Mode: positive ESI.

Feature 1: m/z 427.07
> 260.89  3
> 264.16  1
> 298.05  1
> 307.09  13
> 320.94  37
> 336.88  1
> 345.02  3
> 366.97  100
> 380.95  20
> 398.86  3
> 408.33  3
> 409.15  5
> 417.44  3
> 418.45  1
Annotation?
Likely inorganic or metal-containing ion. Estimated probability 0.80. Eluted at 7.0 min.

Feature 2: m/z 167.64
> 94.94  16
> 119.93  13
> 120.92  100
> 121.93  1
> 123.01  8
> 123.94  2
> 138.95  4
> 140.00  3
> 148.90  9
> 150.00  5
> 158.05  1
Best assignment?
Likely inorganic or metal-containing ion. Estimated probability 0.65. Eluted at 9.1 min.

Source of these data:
Source: Aspergillus flavus + Ralstonia solanacearum
Acquired on: LTQ FT
Run details: strain: GMI1000; treatment: co-culture side-by-side; extract: acetonitrile:water
Dataset: Peanut Pathogen Interactions
